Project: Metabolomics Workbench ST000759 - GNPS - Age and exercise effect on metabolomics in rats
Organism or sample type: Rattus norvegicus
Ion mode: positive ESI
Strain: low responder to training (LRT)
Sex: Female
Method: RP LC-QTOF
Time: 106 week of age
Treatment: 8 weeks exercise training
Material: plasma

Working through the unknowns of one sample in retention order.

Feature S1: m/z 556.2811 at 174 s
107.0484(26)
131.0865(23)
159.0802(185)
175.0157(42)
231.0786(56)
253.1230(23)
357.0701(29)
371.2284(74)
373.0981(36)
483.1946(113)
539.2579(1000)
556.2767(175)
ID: Ranked ion formulas (unconfirmed): C30H39FN3O6+, score 0.53. Assuming C30H39FN3O6+: fragment formulas: 539.2579 C30H36FN2O6+, 483.1946 C26H28FN2O6+, 231.0786 C9H12FN2O4+, 175.0157 C5H4FN2O4+, 159.0802 C11H11O+.

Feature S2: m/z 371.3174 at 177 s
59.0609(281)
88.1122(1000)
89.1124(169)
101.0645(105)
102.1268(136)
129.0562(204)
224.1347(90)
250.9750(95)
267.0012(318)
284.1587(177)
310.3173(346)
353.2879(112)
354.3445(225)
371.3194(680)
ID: Small ions: 88.1122 C5H14N+, 59.0609 C2H7N2+.

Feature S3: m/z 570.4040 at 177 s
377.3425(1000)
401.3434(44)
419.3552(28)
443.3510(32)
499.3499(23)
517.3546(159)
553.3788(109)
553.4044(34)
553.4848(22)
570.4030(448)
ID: [M+NH4]+ of C31H52O8; a weak lead is CCCCCCCCCCCCCCCCCCCc1cc(O)cc(OC2OC(C(=O)O)C(O)C(O)C2O)c1 or something close to it. (p = 0.68).
Possible structures for C31H52O8 [M+NH4]+ (probability): 68% CCCCCCCCCCCCCCCCCCCc1cc(O)cc(OC2OC(C(=O)O)C(O)C(O)C2O)c1; 32% something else
Fragment ions: 377.3425 = C25H45O2+; 401.3434 = C27H45O2+; 517.3546 = C31H49O6+ (loss of 2 H2O + NH3); 570.4030 = precursor

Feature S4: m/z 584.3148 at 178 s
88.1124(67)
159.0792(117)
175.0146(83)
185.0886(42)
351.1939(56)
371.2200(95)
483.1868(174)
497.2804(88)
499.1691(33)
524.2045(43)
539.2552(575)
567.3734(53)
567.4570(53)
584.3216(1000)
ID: Precursor loses C2H7N to 539.2552. Small ions: 88.1124 C5H14N+.

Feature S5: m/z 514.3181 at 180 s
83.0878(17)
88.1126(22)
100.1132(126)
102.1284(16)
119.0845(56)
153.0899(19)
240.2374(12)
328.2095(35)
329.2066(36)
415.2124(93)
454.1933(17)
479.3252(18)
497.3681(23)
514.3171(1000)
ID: Small ions: 102.1284 C6H16N+, 100.1132 C6H14N+, 88.1126 C5H14N+.

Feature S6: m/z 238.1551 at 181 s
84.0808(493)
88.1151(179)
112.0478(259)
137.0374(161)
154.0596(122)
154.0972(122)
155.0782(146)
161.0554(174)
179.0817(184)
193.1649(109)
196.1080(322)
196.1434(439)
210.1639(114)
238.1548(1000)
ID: Best ion formula, uncertain: C12H20N3O2+. This ion alone may not settle the call.

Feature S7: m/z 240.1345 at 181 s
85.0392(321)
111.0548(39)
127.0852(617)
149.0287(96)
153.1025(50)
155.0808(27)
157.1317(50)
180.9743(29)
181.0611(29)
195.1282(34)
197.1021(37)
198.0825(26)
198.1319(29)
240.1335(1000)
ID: Small ions: 111.0548 C5H7N2O+, 85.0392 C3H5N2O+.

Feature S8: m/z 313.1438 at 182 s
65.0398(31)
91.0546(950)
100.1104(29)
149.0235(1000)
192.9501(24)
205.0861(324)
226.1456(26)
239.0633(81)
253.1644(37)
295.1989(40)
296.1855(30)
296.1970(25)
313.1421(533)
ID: [M+H]+ of C19H20O4; probably Benzyl butyl phthalate, CCCCOC(=O)c1ccccc1C(=O)OCc1ccccc1 or a near isomer. (p = 0.80).
Possible structures for C19H20O4 [M+H]+ (probability): 44% Benzyl butyl phthalate, CCCCOC(=O)c1ccccc1C(=O)OCc1ccccc1; 56% something else
Fragment ions: 91.0546 = C7H7+; 149.0235 = C8H5O3+; 205.0861 = C12H13O3+; 313.1421 = precursor
